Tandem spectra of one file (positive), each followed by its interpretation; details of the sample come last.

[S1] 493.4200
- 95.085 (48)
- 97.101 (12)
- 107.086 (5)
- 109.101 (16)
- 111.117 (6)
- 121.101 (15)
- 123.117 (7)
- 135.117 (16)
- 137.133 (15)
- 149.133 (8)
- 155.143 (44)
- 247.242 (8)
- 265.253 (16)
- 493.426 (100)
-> Candidate ion formulas, none certain: C26H57N2O6+, score 0.09. Small ions: 155.143 C10H19O+, 149.133 C11H17+, 137.133 C10H17+, 135.117 C10H15+, 123.117 C9H15+, 121.101 C9H13+, 111.117 C8H15+, 109.101 C8H13+, 107.086 C8H11+, 97.101 C7H13+, 95.085 C7H11+. Eluted at 26.2 min.

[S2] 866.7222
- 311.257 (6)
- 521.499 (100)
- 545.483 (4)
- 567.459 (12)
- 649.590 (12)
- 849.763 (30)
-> Ion formula probably C55H96NO6+. Eluted at 26.4 min.

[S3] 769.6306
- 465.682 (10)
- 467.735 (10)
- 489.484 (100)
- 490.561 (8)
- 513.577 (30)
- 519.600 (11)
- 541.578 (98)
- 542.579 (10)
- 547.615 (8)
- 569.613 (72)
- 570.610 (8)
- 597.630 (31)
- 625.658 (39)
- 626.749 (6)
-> Ion formula C47H86NaO6+; adduct and structure open. This scan alone may not settle the call. Eluted at 26.1 min.

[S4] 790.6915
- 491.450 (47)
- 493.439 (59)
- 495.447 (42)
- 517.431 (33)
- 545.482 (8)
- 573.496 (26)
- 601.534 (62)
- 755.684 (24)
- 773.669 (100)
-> Ion formula probably C49H92NO6+. This scan alone may not settle the call. Eluted at 26.3 min.

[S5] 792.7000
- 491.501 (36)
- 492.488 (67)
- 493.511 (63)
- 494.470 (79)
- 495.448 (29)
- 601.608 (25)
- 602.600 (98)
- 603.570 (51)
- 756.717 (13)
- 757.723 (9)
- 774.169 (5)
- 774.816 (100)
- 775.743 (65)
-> Ion formula probably C49H92NO6+. The selected precursor is its M+2 isotope peak. Eluted at 26.1 min.

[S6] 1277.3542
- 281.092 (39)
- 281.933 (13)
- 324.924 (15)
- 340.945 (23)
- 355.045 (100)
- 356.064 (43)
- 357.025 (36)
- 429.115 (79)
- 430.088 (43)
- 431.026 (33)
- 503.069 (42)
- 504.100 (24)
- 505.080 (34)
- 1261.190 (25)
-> Reads as siloxane background ion. This scan alone may not settle the call. Eluted at 26.2 min.

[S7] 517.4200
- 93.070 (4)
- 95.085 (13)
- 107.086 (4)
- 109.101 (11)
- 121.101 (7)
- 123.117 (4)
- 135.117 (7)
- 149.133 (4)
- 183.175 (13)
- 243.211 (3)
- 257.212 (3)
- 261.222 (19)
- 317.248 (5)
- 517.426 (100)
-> Small ions: 149.133 C11H17+, 135.117 C10H15+, 123.117 C9H15+, 121.101 C9H13+, 109.101 C8H13+, 107.086 C8H11+, 95.085 C7H11+, 93.070 C7H9+. Eluted at 26.3 min.

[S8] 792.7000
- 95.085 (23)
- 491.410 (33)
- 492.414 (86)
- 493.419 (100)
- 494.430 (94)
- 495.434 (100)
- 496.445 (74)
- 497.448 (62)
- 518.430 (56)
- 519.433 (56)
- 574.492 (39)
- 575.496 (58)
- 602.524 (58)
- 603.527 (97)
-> Small ions: 95.085 C7H11+. Eluted at 26.3 min.

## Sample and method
Source: Homo sapiens
MS platform: LTQ Velos ETD
Run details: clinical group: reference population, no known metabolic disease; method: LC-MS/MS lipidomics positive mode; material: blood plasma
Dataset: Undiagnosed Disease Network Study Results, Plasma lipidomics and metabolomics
